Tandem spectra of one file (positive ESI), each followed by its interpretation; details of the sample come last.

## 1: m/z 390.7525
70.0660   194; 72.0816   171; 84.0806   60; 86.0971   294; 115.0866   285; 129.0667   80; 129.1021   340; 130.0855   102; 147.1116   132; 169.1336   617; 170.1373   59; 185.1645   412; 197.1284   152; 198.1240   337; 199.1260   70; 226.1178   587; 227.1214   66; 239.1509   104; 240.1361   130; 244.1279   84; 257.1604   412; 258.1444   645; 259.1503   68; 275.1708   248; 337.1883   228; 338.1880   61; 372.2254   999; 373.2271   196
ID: Fragments with one fitting formula: 169.1336 C9H17N2O+, 147.1116 C6H15N2O2+, 115.0866 C5H11N2O+, 86.0971 C5H12N+, 84.0806 C5H10N+, 72.0816 C4H10N+. Possible markers: 86.0971 (leucine or isoleucine immonium). Retention time: 194 s.

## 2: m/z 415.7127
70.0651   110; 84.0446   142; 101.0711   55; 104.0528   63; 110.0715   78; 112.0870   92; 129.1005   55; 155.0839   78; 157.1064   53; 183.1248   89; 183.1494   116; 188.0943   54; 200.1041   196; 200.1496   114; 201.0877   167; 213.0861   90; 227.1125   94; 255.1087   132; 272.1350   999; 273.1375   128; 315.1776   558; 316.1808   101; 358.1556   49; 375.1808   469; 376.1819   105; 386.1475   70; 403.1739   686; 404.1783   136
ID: Fragments with one fitting formula: 101.0711 C4H9N2O+, 84.0446 C4H6NO+, 70.0651 C4H8N+. Retention time: 195 s.

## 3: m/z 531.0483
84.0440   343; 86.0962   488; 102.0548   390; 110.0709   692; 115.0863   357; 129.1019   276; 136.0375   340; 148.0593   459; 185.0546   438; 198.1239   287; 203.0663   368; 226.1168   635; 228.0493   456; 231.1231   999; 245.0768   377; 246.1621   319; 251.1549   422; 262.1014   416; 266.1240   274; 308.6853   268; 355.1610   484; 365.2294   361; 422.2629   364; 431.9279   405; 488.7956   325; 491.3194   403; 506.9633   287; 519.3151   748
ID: Fragments with one fitting formula: 115.0863 C5H11N2O+, 102.0548 C4H8NO2+, 86.0962 C5H12N+, 84.0440 C4H6NO+. Possible markers: 86.0962 (leucine or isoleucine immonium), 84.0440 (glutamate or glutamine fragment). Retention time: 198 s.

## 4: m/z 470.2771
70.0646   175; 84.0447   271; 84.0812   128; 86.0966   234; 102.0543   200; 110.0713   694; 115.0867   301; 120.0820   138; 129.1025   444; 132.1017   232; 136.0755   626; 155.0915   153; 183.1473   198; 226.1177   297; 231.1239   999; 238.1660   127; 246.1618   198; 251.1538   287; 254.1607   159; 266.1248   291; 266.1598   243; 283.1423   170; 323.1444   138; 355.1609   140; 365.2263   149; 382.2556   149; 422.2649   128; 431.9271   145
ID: Fragments with one fitting formula: 129.1025 C6H13N2O+, 115.0867 C5H11N2O+, 102.0543 C4H8NO2+, 86.0966 C5H12N+, 84.0812 C5H10N+, 84.0447 C4H6NO+, 70.0646 C4H8N+. Possible markers: 86.0966 (leucine or isoleucine immonium), 84.0447 (glutamate or glutamine fragment), 70.0646 (proline immonium). Retention time: 198 s.

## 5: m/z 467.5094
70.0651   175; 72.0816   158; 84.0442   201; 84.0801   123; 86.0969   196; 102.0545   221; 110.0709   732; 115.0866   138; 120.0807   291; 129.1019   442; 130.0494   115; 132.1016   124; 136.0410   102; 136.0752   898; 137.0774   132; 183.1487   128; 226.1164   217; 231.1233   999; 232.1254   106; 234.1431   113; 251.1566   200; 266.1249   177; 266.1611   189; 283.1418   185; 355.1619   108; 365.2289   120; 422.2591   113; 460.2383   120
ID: Fragments with one fitting formula: 130.0494 C5H8NO3+, 120.0807 C8H10N+, 115.0866 C5H11N2O+, 102.0545 C4H8NO2+, 86.0969 C5H12N+, 84.0801 C5H10N+, 84.0442 C4H6NO+, 72.0816 C4H10N+, 70.0651 C4H8N+. Possible markers: 120.0807 (phenylalanine immonium), 86.0969 (leucine or isoleucine immonium), 84.0442 (glutamate or glutamine fragment). Retention time: 199 s.

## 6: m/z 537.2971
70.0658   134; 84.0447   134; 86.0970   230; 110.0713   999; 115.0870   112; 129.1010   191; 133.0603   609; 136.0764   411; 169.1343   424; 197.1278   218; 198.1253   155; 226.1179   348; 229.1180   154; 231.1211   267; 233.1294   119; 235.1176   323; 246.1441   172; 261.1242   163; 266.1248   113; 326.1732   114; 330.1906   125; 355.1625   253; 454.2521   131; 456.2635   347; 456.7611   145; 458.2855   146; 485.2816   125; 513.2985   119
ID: Fragments with one fitting formula: 136.0764 C8H10NO+, 115.0870 C5H11N2O+, 86.0970 C5H12N+, 84.0447 C4H6NO+, 70.0658 C4H8N+. Possible markers: 136.0764 (tyrosine immonium), 86.0970 (leucine or isoleucine immonium). Retention time: 201 s.

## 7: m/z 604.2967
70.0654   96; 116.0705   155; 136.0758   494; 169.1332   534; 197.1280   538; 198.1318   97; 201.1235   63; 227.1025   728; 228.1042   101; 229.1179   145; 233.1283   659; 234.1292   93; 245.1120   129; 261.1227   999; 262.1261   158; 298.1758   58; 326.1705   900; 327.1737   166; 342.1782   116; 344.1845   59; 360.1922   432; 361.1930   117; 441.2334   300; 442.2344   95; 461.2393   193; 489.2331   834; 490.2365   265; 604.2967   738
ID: [M+H]+ of C29H41N5O9; probably beta-casochemotide-1, CC(C)C(NC(=O)C1CCCN1C(=O)C(N)Cc1ccc(O)cc1)C(=O)NC(CCC(=O)O)C(=O)N1CCCC1C(=O)O or a near isomer. Likely class: Polypeptides. Retention time: 201 s.
Annotated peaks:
  604.2967 C29H42N5O9+ precursor
  489.2331 C24H33N4O7+
  461.2393 C23H33N4O6+
  441.2334 C20H33N4O7+
  360.1922 C19H26N3O4+
  344.1845 C20H26NO4+
  326.1705 C15H24N3O5+
  298.1758 C14H24N3O4+
  261.1227 C14H17N2O3+
  245.1120 C10H17N2O5+
  233.1283 C13H17N2O2+
  229.1179 C10H17N2O4+
  227.1025 C10H15N2O4+
  201.1235 C9H17N2O3+
  197.1280 C10H17N2O2+
  169.1332 C9H17N2O+
  136.0758 C8H10NO+
  116.0705 C5H10NO2+
  70.0654 C4H8N+
Candidates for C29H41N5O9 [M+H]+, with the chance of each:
  0.74 beta-casochemotide-1, CC(C)C(NC(=O)C1CCCN1C(=O)C(N)Cc1ccc(O)cc1)C(=O)NC(CCC(=O)O)C(=O)N1CCCC1C(=O)O
  0.26 none of these

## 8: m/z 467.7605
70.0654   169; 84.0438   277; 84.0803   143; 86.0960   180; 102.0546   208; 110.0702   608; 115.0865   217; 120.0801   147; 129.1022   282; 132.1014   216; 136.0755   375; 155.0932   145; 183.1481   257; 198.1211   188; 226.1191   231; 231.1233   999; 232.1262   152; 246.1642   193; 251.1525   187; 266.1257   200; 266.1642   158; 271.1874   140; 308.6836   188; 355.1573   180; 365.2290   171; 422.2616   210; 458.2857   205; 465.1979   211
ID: Fragments with one fitting formula: 129.1022 C6H13N2O+, 120.0801 C8H10N+, 115.0865 C5H11N2O+, 110.0702 C5H8N3+, 102.0546 C4H8NO2+, 86.0960 C5H12N+, 84.0803 C5H10N+, 84.0438 C4H6NO+, 70.0654 C4H8N+. Possible markers: 110.0702 (histidine immonium), 86.0960 (leucine or isoleucine immonium), 84.0438 (glutamate or glutamine fragment). Retention time: 202 s.

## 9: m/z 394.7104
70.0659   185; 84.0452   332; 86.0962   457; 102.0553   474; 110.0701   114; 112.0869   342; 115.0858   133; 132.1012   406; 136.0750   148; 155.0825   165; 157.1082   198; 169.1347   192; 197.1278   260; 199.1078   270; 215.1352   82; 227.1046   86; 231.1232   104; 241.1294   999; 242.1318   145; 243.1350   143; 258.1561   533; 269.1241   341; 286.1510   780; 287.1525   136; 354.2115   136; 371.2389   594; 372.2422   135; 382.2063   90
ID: Fragments with one fitting formula: 115.0858 C5H11N2O+, 102.0553 C4H8NO2+, 86.0962 C5H12N+, 70.0659 C4H8N+. Possible markers: 86.0962 (leucine or isoleucine immonium), 70.0659 (proline immonium). Retention time: 203 s.

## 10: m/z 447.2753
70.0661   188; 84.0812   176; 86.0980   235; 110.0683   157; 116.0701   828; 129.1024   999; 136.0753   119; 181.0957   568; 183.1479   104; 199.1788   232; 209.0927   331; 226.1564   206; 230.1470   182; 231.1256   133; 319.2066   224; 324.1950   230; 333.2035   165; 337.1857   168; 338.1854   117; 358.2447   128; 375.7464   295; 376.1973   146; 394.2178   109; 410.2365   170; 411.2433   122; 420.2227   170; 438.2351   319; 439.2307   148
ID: Fragments with one fitting formula: 129.1024 C6H13N2O+, 116.0701 C5H10NO2+, 84.0812 C5H10N+. Possible markers: 84.0812 (lysine or pipecolate immonium). Retention time: 204 s.

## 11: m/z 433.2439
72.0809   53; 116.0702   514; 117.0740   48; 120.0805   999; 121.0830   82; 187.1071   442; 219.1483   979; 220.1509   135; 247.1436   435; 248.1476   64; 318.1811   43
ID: [M+H]+ of C22H32N4O5; probably CC(NC(=O)C(NC(=O)C(N)Cc1ccccc1)C(C)C)C(=O)N1CCCC1C(=O)O or a near isomer. Likely class: Polypeptides. Retention time: 205 s.
Annotated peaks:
  318.1811 C17H24N3O3+
  247.1436 C14H19N2O2+
  219.1483 C13H19N2O+
  187.1071 C8H15N2O3+
  120.0805 C8H10N+
  116.0702 C5H10NO2+
  72.0809 C4H10N+
Candidates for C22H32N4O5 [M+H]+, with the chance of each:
  0.77 CC(NC(=O)C(NC(=O)C(N)Cc1ccccc1)C(C)C)C(=O)N1CCCC1C(=O)O
  0.23 none of these

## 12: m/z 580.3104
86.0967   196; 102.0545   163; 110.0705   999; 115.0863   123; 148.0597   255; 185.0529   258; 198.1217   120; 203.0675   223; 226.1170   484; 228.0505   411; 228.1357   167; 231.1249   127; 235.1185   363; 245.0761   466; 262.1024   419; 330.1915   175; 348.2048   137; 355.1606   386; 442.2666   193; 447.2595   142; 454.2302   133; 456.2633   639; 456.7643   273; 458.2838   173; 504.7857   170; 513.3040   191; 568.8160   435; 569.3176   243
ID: Fragments with one fitting formula: 115.0863 C5H11N2O+, 110.0705 C5H8N3+, 102.0545 C4H8NO2+, 86.0967 C5H12N+. Possible markers: 110.0705 (histidine immonium), 86.0967 (leucine or isoleucine immonium). Retention time: 206 s.

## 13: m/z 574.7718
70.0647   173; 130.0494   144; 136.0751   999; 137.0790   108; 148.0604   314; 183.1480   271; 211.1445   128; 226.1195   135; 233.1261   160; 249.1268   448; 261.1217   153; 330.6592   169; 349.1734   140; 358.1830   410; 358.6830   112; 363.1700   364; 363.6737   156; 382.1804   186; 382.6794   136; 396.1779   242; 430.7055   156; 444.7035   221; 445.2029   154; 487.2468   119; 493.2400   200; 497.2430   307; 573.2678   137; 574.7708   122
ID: Fragments with one fitting formula: 130.0494 C5H8NO3+, 70.0647 C4H8N+. Possible markers: 70.0647 (proline immonium). Retention time: 207 s.

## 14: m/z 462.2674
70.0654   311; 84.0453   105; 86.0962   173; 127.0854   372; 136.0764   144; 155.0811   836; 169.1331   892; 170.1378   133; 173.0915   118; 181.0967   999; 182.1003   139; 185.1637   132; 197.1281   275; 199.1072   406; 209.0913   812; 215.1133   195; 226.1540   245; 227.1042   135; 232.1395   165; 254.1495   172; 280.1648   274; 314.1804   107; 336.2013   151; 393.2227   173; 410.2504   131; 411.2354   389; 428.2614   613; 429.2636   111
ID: Fragments with one fitting formula: 173.0915 C7H13N2O3+, 136.0764 C8H10NO+, 86.0962 C5H12N+, 70.0654 C4H8N+. Possible markers: 86.0962 (leucine or isoleucine immonium), 70.0654 (proline immonium). Retention time: 208 s.

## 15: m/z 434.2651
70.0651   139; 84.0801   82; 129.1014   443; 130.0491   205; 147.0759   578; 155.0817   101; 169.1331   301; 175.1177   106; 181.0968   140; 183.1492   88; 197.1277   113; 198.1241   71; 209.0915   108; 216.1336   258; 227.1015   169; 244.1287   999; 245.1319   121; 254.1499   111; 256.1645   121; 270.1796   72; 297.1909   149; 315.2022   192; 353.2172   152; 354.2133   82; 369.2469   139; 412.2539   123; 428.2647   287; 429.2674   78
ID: Fragments with one fitting formula: 147.0759 C5H11N2O3+, 130.0491 C5H8NO3+, 84.0801 C5H10N+, 70.0651 C4H8N+. Formula candidates: C23H36N3O5+ (score 0.16, explains 78%). Retention time: 208 s.

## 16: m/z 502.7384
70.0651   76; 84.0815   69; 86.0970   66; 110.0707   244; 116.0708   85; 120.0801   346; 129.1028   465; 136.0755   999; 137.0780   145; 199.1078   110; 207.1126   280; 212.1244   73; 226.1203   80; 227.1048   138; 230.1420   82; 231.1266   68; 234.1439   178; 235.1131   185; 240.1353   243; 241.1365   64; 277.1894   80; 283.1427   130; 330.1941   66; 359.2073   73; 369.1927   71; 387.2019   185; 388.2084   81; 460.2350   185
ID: Fragments with one fitting formula: 129.1028 C6H13N2O+, 120.0801 C8H10N+, 116.0708 C5H10NO2+, 110.0707 C5H8N3+, 86.0970 C5H12N+, 84.0815 C5H10N+, 70.0651 C4H8N+. Possible markers: 120.0801 (phenylalanine immonium), 110.0707 (histidine immonium). Retention time: 208 s.

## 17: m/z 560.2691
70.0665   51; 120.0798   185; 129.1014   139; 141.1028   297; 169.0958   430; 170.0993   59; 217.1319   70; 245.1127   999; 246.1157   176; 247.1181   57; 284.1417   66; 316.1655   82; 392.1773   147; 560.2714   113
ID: [M+H]+ of C27H37N5O8; probably CC(N)C(=O)N1CCCC1C(=O)NC(Cc1ccccc1)C(=O)N1CCCC1C(=O)NC(CCC(=O)O)C(=O)O or a near isomer. Retention time: 209 s.
Annotated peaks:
  560.2714 C27H38N5O8+ precursor
  392.1773 C14H26N5O8+
  316.1655 C17H22N3O3+
  284.1417 C21H18N+
  245.1127 C10H17N2O5+
  169.0958 C6H11N5O+•
  141.1028 C7H13N2O+
  129.1014 C6H13N2O+
  120.0798 C8H10N+
Candidates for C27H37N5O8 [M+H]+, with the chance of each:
  0.76 CC(N)C(=O)N1CCCC1C(=O)NC(Cc1ccccc1)C(=O)N1CCCC1C(=O)NC(CCC(=O)O)C(=O)O
  0.24 none of these

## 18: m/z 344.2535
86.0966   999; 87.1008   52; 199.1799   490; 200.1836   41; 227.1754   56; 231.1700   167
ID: Tentatively Leu-Ile-Val, CCC(C)C(NC(=O)C(N)CC(C)C)C(=O)NC(C(=O)O)C(C)C or a related isomer (C17H33N3O4, [M+H]+). Retention time: 209 s.
Annotated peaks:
  231.1700 C11H23N2O3+
  227.1754 C12H23N2O2+
  199.1799 C11H23N2O+
  86.0966 C5H12N+
Candidates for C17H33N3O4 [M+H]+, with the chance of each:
  0.18 Ile-Ile-Val, CCC(C)C(N)C(=O)NC(C(=O)NC(C(=O)O)C(C)C)C(C)CC
  0.07 Leu-Ile-Val, CCC(C)C(NC(=O)C(N)CC(C)C)C(=O)NC(C(=O)O)C(C)C
  0.07 Ile-Leu-Val, CCC(C)C(N)C(=O)NC(CC(C)C)C(=O)NC(C(=O)O)C(C)C
  0.05 Leu-Leu-Val, CC(C)CC(N)C(=O)NC(CC(C)C)C(=O)NC(C(=O)O)C(C)C
  0.63 none of these

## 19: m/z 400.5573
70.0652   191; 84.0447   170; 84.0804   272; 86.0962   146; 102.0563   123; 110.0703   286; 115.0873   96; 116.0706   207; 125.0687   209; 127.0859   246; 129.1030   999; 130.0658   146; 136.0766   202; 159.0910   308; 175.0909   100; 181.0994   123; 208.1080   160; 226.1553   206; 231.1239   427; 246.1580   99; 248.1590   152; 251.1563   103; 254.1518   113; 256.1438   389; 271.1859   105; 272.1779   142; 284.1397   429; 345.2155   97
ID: Fragments with one fitting formula: 159.0910 C10H11N2+, 130.0658 C9H8N+, 129.1030 C6H13N2O+, 116.0706 C5H10NO2+, 115.0873 C5H11N2O+, 110.0703 C5H8N3+, 86.0962 C5H12N+, 84.0804 C5H10N+, 84.0447 C4H6NO+, 70.0652 C4H8N+. Possible markers: 159.0910 (tryptophan immonium), 110.0703 (histidine immonium), 84.0804 (lysine or pipecolate immonium). Retention time: 211 s.

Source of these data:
Source given for the study: food metagenome
Acquired on: maXis
Preparation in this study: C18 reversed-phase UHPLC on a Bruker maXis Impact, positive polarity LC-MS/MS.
Study design: A test dataset of diverse food samples (plant, meat, dairy, fish, processed foods) analysed by untargeted LC-MS/MS for a food ontology and metabolomics workshop. Each run is a different food item; no experimental intervention is designed.
Setting: food
Method: maXis Impact C18 RP-UHPLC positive mode
Material: cheese, brie
Project: GFOP CMI workshop test data
